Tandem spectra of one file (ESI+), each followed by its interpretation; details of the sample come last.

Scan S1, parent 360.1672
* 357.1620  43
* 339.1126  41
* 321.1035  46
* 297.1049  46
* 282.0407  52
* 268.9083  43
* 235.0845  43
* 211.0532  43
* 203.0689  41
* 183.0936  50
* 171.0863  56
* 165.0822  50
* 164.0794  141
* 163.0735  1000 "C10H11O2+"
* 145.0165  41
* 119.0851  48 "C9H11+"
* 106.0335  106
* 105.0323  219 "C7H5O+"
What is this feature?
Likely formula C16H22O8 ([M+NH4]+, ion C16H26NO8+). This scan alone may not settle the call. (p = 0.72). tR 1.4 min.

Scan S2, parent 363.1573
* 363.1560  216 "C20H24FO5+ (precursor)"
* 327.1551  212
* 321.1086  147 "C17H18FO5+ (loss of C3H6)"
* 295.1252  151
* 291.0965  134
* 282.0905  372
* 273.0927  125 "C16H14FO3+ (loss of C4H10O2)"
* 263.1057  173
* 261.0958  139
* 243.0774  121
* 228.0690  108
* 227.1122  108
* 209.0450  130 "C10H9O5+"
* 203.1001  121
* 195.0164  108
* 164.0757  307
* 163.0736  918
* 160.0014  113
* 151.0272  108
* 149.0546  160
* 137.0576  1000 "C8H9O2+"
* 133.0839  108
* 133.0631  307 "C9H9O+"
* 123.0798  113
* 122.0375  225
* 109.0627  113 "C7H9O+"
* 107.0519  117
* 105.0326  238
Which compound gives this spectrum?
Ion formula probably C20H24FO5+. This scan alone may not settle the call. (p = 0.76). tR 2.9 min.

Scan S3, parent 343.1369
* 341.1903  102
* 325.0956  50
* 321.1999  41
* 321.1073  41
* 309.1224  41
* 295.1378  46
* 267.1483  81
* 266.8486  41
* 265.0815  41
* 251.0648  51
* 245.0901  43 "C13H13N2O3+ (loss of C4H6N2O)"
* 233.0621  50
* 226.1113  43
* 225.1180  46
* 222.1183  40
* 196.1035  40
* 195.1044  68
* 182.0471  64
* 181.0469  142
* 177.1145  45
* 177.0907  64 "C11H13O2+"
* 164.0792  43
* 163.0736  1000 "C10H11O2+"
* 155.1003  41
* 155.0706  41 "C8H11O3+"
* 143.0885  48
* 125.0195  40
* 105.0314  617
Identity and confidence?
Ion formula probably C17H19N4O4+. This scan alone may not settle the call. (p = 0.70). tR 2.9 min.

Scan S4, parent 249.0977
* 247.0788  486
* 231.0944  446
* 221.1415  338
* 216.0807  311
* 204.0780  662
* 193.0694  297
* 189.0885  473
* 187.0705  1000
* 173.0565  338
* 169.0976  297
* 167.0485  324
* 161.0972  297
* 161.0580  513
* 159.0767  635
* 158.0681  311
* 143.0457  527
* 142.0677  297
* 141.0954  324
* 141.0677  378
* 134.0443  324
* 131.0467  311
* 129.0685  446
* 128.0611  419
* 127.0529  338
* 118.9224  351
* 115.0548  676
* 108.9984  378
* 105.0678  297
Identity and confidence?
Ion formula probably C10H17O7+. This scan alone may not settle the call. tR 2.7 min.

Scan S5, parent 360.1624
* 358.1697  44
* 353.0670  47
* 342.2318  44
* 341.1660  42
* 321.1066  29
* 317.0409  42
* 297.0398  47
* 286.8894  42
* 256.1526  42 "C13H22NO4+"
* 247.0267  42
* 244.0143  47
* 227.0641  42
* 225.0732  58 "C11H13O5+"
* 222.0145  55
* 218.0127  44
* 201.1074  55
* 181.0855  47 "C10H13O3+"
* 179.0672  53 "C10H11O3+"
* 165.0756  44
* 164.0765  208
* 163.0737  1000 "C10H11O2+"
* 162.0625  47
* 139.0459  47
* 125.0239  53 "C6H5O3+"
* 107.0415  60
* 106.0350  49
* 105.0314  574 "C7H5O+"
Identity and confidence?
Likely formula C16H22O8 ([M+NH4]+, ion C16H26NO8+). This scan alone may not settle the call. (p = 0.76). tR 1.9 min.

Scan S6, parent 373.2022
* 371.6864  76
* 355.1112  73
* 353.1943  93
* 340.1058  76
* 300.1147  70
* 252.1624  70
* 219.0602  197
* 212.1731  217
* 211.1673  1000 "C13H23O2+"
* 210.1514  104
* 209.1507  166 "C13H21O2+"
* 203.9823  70
* 193.1568  530 "C13H21O+"
* 175.1468  118 "C13H19+"
* 149.1322  107 "C11H17+"
* 143.1099  70
* 137.0930  158
* 135.1136  296
* 121.0999  124 "C9H13+"
* 120.0896  76
* 119.0825  90
* 119.0504  68
* 109.1001  366 "C8H13+"
* 106.0729  68
* 105.0658  82
* 101.0635  68
* 96.0857  82
* 93.0714  73
What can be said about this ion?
Ion formula probably C22H29O5+. (p = 0.60). tR 3.1 min.
Ranked candidates for C22H28O5 [M+H]+: Marmin acetonide, CC(=CCOc1ccc2ccc(=O)oc2c1)CCC1OC(C)(C)OC1(C)C: 19% | other: 81%

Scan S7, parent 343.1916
* 341.2714  38
* 327.2139  38
* 307.2585  38
* 301.0728  48
* 295.0489  46
* 294.1446  38
* 272.0834  56
* 266.0113  50
* 263.0719  48
* 260.1200  38
* 255.1926  46
* 185.1003  40
* 184.0984  134
* 183.0970  1000
* 183.0640  60 "C9H11O4+"
* 181.0788  42
* 169.9310  42
* 165.0820  36
* 164.0740  66
* 163.0740  866 "C10H11O2+"
* 125.0973  52 "C8H13O+"
* 122.8725  44
* 119.8391  44
* 106.0360  84
* 105.0323  401 "C7H5O+"
* 97.9656  42
What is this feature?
Ion formula probably C21H27O4+. (p = 0.88). tR 1.3 min.

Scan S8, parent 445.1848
* 443.2998  29
* 392.7433  31
* 283.1517  32
* 267.1551  50
* 266.1454  170
* 265.1413  1000
* 248.1348  42
* 247.1287  239
* 235.1267  33
* 217.1231  53 "C14H17O2+"
* 211.1096  43
* 193.0822  98 "C9H14NaO3+"
* 175.0724  32
* 173.1270  47
* 159.1139  30
* 159.0786  40
* 157.0724  26
* 156.0922  49
* 145.0983  63
* 145.0479  54
* 143.0813  35
* 136.0775  37
* 131.0815  60
* 128.0632  39
* 119.0852  33
* 117.0694  39
* 111.0436  37
* 105.0698  45 "C8H9+"
Identity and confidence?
Ion formula probably C22H30NaO8+. This scan alone may not settle the call. (p = 0.64). tR 2.5 min.

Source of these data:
Species: Homo sapiens
Mass spectrometer: maXis
Material: skin swab
Title: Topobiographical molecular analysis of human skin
